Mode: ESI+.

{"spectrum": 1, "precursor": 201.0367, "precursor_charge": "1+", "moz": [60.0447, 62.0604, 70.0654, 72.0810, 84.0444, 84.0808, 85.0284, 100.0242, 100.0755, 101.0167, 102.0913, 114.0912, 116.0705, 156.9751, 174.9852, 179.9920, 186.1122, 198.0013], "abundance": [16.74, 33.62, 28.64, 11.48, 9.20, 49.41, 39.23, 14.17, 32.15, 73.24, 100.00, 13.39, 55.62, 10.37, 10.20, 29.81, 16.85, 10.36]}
By mass alone: 85.0284 C4H5O2+. RT = 0.3 min

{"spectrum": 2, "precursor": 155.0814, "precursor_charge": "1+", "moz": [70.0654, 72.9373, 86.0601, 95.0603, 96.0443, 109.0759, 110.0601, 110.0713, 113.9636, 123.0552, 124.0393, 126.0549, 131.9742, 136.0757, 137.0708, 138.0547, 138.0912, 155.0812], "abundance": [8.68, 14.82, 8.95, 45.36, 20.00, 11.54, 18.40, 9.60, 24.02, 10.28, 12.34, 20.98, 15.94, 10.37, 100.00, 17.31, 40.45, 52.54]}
Ion C7H11N2O2+, likely [M+H]+ of C7H10N2O2; structure open. Estimated probability 0.78. RT = 0.3 min.
Fragment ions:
- 70.0654: C4H8N+ loss of C3H3NO2
- 86.0601: C4H8NO+ loss of C3H3NO
- 95.0603: C5H7N2+ loss of C2H4O2
- 96.0443: C5H6NO+ loss of C2H5NO
- 109.0759: C6H9N2+ loss of CH2O2
- 110.0601: C6H8NO+ loss of CH3NO
- 123.0552: C6H7N2O+ loss of CH4O
- 124.0393: C6H6NO2+ loss of CH5N
- 126.0549: C6H8NO2+ loss of CH3N
- 137.0708: C7H9N2O+ loss of H2O
- 138.0547: C7H8NO2+ loss of NH3
- 155.0812: C7H11N2O2+ precursor

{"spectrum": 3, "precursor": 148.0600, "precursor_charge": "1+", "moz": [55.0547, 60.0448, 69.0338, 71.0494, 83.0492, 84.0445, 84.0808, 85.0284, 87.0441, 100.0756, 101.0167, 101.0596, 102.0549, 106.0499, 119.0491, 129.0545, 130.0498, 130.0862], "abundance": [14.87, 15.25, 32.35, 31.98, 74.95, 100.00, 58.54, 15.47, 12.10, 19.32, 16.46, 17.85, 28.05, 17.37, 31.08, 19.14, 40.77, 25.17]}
Composition C5H10NO4+; not identified further. A better scan would help confirm this. Estimated probability 0.90. RT = 0.3 min.
Fragment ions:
- 55.0547: C4H7+ loss of CH3NO4
- 60.0448: C2H6NO+ loss of C3H4O3
- 69.0338: C4H5O+ loss of CH5NO3
- 71.0494: C4H7O+ loss of CH3NO3
- 84.0445: C4H6NO+ loss of CH2O2 + H2O
- 85.0284: C4H5O2+ loss of CH5NO2
- 87.0441: C4H7O2+ loss of CH3NO2
- 102.0549: C4H8NO2+ loss of CH2O2
- 106.0499: C3H8NO3+ loss of C2H2O
- 130.0498: C5H8NO3+ loss of H2O

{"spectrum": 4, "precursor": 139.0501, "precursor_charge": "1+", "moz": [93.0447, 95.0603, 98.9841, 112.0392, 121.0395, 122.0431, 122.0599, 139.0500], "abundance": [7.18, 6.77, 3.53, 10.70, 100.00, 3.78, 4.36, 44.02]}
[M+H]+ of C6H6N2O2, probably Urocanic acid, O=C(O)C=Cc1cnc[nH]1. Likely class: Azoles. Estimated probability 0.88. RT = 0.3 min.
Chance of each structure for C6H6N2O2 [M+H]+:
- Urocanic acid, O=C(O)C=Cc1cnc[nH]1: 88%
- not listed: 12%
Fragment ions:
- 93.0447: C5H5N2+ loss of CH2O2
- 95.0603: C5H7N2+ loss of CO2
- 112.0392: C5H6NO2+ loss of HCN
- 121.0395: C6H5N2O+ loss of H2O
- 139.0500: C6H7N2O2+ precursor

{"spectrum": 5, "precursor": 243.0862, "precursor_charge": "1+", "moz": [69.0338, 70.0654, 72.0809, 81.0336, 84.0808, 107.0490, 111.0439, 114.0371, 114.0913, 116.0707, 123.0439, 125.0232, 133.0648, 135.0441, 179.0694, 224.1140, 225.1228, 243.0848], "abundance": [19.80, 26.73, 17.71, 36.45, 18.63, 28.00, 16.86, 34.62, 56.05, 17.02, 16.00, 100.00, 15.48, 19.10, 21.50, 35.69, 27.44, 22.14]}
Mass differences fit CH2O2 + H2O to 179.0694, C5H8O4 to 111.0439, C6H10O5 to 81.0336. By mass alone: 125.0232 C6H5O3+, 123.0439 C7H7O2+, 111.0439 C6H7O2+, 107.0490 C7H7O+, 84.0808 C5H10N+, 81.0336 C5H5O+, 72.0809 C4H10N+, 70.0654 C4H8N+, 69.0338 C4H5O+. RT = 0.4 min

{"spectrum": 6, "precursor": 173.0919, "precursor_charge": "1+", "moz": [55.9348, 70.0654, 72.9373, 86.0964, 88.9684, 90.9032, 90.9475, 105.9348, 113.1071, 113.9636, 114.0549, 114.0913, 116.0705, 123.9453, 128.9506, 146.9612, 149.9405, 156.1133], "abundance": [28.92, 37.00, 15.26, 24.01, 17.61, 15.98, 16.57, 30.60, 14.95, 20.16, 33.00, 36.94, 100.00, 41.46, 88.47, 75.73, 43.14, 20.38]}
[M+H]+ of C7H12N2O3; probably Glycyl-L-proline, NCC(=O)N1CCCC1C(=O)O or a near isomer. RT = 0.4 min

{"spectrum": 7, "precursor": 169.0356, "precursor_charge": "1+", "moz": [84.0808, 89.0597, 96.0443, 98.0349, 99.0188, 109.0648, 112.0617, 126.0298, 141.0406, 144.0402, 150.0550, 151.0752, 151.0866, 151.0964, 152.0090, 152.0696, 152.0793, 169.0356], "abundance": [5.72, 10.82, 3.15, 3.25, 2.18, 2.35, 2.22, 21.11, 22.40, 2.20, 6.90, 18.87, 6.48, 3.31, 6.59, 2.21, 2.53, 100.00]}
Ion C5H5N4O3+, likely [M+H]+ of C5H4N4O3; structure open. RT = 0.4 min

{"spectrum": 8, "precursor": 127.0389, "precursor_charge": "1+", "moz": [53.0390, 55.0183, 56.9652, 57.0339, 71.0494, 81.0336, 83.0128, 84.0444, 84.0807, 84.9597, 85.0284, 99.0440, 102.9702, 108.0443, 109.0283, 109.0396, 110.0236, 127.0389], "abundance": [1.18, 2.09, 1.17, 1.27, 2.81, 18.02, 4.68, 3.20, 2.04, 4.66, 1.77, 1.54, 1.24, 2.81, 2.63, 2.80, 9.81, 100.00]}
Mass differences fit H2O to 109.0283, CH2O2 to 81.0336. By mass alone: 109.0283 C6H5O2+, 99.0440 C5H7O2+, 85.0284 C4H5O2+, 83.0128 C4H3O2+, 81.0336 C5H5O+, 71.0494 C4H7O+, 57.0339 C3H5O+, 55.0183 C3H3O+, 53.0390 C4H5+. RT = 0.4 min

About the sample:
Source: Homo sapiens
Mass spectrometer: Q Exactive
Preparation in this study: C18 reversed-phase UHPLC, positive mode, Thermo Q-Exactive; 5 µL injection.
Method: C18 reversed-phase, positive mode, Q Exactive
Time: 10:00
Project: SEED - - part 1 Jan 2018
Repository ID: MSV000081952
